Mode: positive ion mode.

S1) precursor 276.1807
150.0762:100[C5H12NO4+ loss of C8H14O] 130.0500:37[C5H8NO3+ loss of C8H18O2] 112.0393:23[C5H6NO2+ loss of C8H20O3] 127.1117:20[C8H15O+ loss of C5H11NO4] 274.1659:18 86.0600:18[C4H8NO+ loss of C9H18O4] 276.1809:16[C13H26NO5+ (precursor)] 132.0656:15[C5H10NO3+ loss of C8H16O2] 148.0604:15[C5H10NO4+ loss of C8H16O] 104.0700:14[C4H10NO2+ loss of C9H16O3] 71.0488:11[C4H7O+] 114.0552:9[C5H8NO2+ loss of C8H18O3] 131.0816:9 115.0386:8[C5H7O3+ loss of C8H19NO2] 87.0436:6[C4H7O2+ loss of C9H19NO3] 151.0791:6 102.0556:6[C4H8NO2+ loss of C9H18O3] 109.1013:5[C8H13+ loss of C5H13NO5] 116.0704:4[C5H10NO2+ loss of C8H16O3] 70.0645:4 69.0328:3 131.0538:3
Ion formula probably C13H26NO5+. Eluted at 7.1 min.

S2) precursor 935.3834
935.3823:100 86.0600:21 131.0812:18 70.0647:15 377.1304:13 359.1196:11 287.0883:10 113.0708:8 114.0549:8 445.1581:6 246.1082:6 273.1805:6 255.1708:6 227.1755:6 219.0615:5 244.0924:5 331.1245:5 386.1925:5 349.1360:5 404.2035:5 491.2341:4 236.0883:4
By mass alone: 114.0549 C5H8NO2+, 113.0708 C5H9N2O+, 86.0600 C4H8NO+, 70.0647 C4H8N+. Possible markers: 70.0647 (proline immonium). No confident formula. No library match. Eluted at 7.0 min.

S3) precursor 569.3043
296.1468:100 152.0318:14[C5H7NNaO3+] 297.1503:11
Ion formula probably C26H46N2NaO10+. Another ion of the same compound would help confirm this. Eluted at 7.0 min.

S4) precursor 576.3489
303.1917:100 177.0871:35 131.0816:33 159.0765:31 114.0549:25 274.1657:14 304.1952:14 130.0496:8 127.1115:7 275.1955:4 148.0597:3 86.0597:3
By mass alone: 130.0496 C5H8NO3+, 114.0549 C5H8NO2+. No confident formula. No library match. Eluted at 6.9 min.

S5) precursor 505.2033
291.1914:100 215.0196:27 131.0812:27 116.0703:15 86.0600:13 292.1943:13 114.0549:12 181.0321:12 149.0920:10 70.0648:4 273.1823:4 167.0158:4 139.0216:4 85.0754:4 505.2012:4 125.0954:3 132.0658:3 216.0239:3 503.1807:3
By mass alone: 116.0703 C5H10NO2+, 114.0549 C5H8NO2+, 86.0600 C4H8NO+. No confident formula. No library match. Eluted at 6.8 min.

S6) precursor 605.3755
303.1909:100[C14H27N2O5+] 177.0869:34[C6H13N2O4+] 159.0762:28[C6H11N2O3+] 131.0812:25 114.0548:22[C5H8NO2+] 304.1940:15 127.1114:4
Ion formula probably C28H53N4O10+. Likely class: Carboxylic acids and derivatives. Eluted at 6.9 min.

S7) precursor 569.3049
296.1465:100 152.0319:18[C5H7NNaO3+] 297.1504:14 86.0598:5[C4H8NO+]
Ion formula probably C26H46N2NaO10+. Another ion of the same compound would help confirm this. Eluted at 6.9 min.

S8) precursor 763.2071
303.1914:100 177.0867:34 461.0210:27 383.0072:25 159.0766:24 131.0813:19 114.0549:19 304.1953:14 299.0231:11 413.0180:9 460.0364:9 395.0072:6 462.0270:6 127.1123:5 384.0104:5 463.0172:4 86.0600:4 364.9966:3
By mass alone: 127.1123 C8H15O+, 114.0549 C5H8NO2+. No confident formula. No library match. Eluted at 7.1 min.

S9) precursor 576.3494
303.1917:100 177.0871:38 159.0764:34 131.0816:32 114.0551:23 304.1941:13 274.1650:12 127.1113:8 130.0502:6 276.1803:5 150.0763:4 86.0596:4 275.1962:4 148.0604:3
By mass alone: 130.0502 C5H8NO3+, 114.0551 C5H8NO2+. No confident formula. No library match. Eluted at 7.0 min.

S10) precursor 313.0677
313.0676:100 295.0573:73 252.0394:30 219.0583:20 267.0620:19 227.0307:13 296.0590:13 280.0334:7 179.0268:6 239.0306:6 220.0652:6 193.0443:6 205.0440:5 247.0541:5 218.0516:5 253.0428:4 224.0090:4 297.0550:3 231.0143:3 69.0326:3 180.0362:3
Mass differences fit H2O to 295.0573, CH2O2 to 267.0620. Candidate ion formulas, none certain: C13H17N2O3S2+ (score 0.73, explains 85%). Top candidate: [M+H]+ of C13H16N2O3S2. Under C13H17N2O3S2+: assigned ions: 295.0573 C13H15N2O2S2+, 267.0620 C12H15N2OS2+, 247.0541 C12H11N2O2S+, 239.0306 C10H11N2OS2+, 231.0143 C9H11O3S2+, 227.0307 C9H11N2OS2+, 219.0583 C11H11N2OS+, 205.0440 C10H9N2OS+, 193.0443 C9H9N2OS+, 179.0268 C8H7N2OS+, 69.0326 C4H5O+. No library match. Eluted at 6.9 min.

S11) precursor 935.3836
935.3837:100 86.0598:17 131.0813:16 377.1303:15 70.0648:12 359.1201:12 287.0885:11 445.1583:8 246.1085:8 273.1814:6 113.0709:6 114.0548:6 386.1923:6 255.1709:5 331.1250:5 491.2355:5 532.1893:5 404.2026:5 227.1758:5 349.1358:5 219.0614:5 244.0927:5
By mass alone: 114.0548 C5H8NO2+, 113.0709 C5H9N2O+, 86.0598 C4H8NO+, 70.0648 C4H8N+. Possible markers: 70.0648 (proline immonium). No confident formula. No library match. Eluted at 7.0 min.

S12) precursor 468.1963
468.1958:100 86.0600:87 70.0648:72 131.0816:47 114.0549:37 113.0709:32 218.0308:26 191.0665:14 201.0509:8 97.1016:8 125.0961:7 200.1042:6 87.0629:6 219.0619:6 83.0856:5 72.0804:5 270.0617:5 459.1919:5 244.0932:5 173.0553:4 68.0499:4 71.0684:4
By mass alone: 114.0549 C5H8NO2+, 113.0709 C5H9N2O+, 97.1016 C7H13+, 86.0600 C4H8NO+, 83.0856 C6H11+, 72.0804 C4H10N+, 70.0648 C4H8N+. Possible markers: 70.0648 (proline immonium). Candidate ion formulas, none certain: C21H30N3O9+ (score 0.09, explains 94%). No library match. Eluted at 7.0 min.

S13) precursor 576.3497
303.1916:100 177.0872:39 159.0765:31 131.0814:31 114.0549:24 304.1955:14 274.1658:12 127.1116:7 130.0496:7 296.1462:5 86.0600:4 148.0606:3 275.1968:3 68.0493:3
By mass alone: 130.0496 C5H8NO3+, 114.0549 C5H8NO2+. No confident formula. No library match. Eluted at 6.9 min.

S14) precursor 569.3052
296.1466:100 152.0319:19[C5H7NNaO3+] 297.1492:16 215.0198:5 86.0602:4
Ion formula probably C26H46N2NaO10+. Another ion of the same compound would help confirm this. Eluted at 6.9 min.

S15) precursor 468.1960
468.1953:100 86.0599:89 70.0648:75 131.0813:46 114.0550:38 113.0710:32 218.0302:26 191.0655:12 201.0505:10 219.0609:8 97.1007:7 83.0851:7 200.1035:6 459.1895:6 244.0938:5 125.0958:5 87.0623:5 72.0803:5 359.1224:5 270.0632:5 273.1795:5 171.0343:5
By mass alone: 114.0550 C5H8NO2+, 113.0710 C5H9N2O+, 97.1007 C7H13+, 86.0599 C4H8NO+, 83.0851 C6H11+, 72.0803 C4H10N+, 70.0648 C4H8N+. Possible markers: 70.0648 (proline immonium). Candidate ion formulas, none certain: C21H30N3O9+ (score 0.11, explains 91%). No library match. Eluted at 7.0 min.

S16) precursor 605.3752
303.1918:100[C14H27N2O5+] 177.0872:32[C6H13N2O4+] 131.0814:25 159.0767:25[C6H11N2O3+] 114.0549:20[C5H8NO2+] 304.1950:15 127.1121:4[C8H15O+]
Ion formula probably C28H53N4O10+. Likely class: Carboxylic acids and derivatives. Eluted at 6.9 min.

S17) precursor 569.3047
296.1472:100 152.0324:15[C5H7NNaO3+] 297.1510:13 298.1595:6[C22H20N+] 325.1729:5
Ion formula probably C26H46N2NaO10+. Another ion of the same compound would help confirm this. Eluted at 7.0 min.

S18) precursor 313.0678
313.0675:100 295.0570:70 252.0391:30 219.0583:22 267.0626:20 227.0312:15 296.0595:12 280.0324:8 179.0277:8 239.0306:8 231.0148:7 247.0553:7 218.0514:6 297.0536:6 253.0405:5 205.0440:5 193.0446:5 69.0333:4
Mass differences fit H2O to 295.0570, CH2O2 to 267.0626. Candidate ion formulas, none certain: C13H17N2O3S2+ (score 0.45, explains 86%). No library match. Eluted at 6.9 min.

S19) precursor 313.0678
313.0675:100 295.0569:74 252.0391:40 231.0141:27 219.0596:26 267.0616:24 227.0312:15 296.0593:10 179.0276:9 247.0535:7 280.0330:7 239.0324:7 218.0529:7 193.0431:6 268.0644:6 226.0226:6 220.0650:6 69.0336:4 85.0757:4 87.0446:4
Mass differences fit H2O to 295.0569, CH2O2 to 267.0616. By mass alone: 87.0446 C4H7O2+, 85.0757 C4H9N2+. Candidate ion formulas, none certain: C13H17N2O3S2+ (score 0.43, explains 91%). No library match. Eluted at 6.9 min.

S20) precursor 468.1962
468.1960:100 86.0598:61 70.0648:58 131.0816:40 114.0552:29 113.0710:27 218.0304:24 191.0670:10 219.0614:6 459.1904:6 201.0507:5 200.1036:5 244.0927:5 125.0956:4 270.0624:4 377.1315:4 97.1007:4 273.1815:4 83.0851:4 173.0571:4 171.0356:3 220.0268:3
By mass alone: 114.0552 C5H8NO2+, 113.0710 C5H9N2O+, 97.1007 C7H13+, 86.0598 C4H8NO+, 83.0851 C6H11+, 70.0648 C4H8N+. Possible markers: 70.0648 (proline immonium). Candidate ion formulas, none certain: C21H30N3O9+ (score 0.14, explains 94%). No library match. Eluted at 7.0 min.

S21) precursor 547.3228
274.1645:100[C13H24NO5+] 130.0501:31[C5H8NO3+] 148.0602:19[C5H10NO4+] 275.1692:13 112.0387:8[C5H6NO2+] 86.0605:7[C4H8NO+] 127.1112:7[C8H15O+] 115.0385:6[C5H7O3+] 131.0818:4
Ion formula probably C26H47N2O10+. Eluted at 6.9 min.

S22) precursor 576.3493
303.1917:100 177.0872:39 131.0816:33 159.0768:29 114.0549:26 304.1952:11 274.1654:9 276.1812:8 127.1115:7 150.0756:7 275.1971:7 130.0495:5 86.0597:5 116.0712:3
By mass alone: 130.0495 C5H8NO3+, 114.0549 C5H8NO2+. No confident formula. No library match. Eluted at 7.0 min.

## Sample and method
Source: Burkholderia cenocepacia
Instrument: impact II
Sample metadata: genotype: hmgA mutant (pyomelanin-producing); method: positive mode, impact II; medium: M9 minimal medium; strain: K56-2
Study: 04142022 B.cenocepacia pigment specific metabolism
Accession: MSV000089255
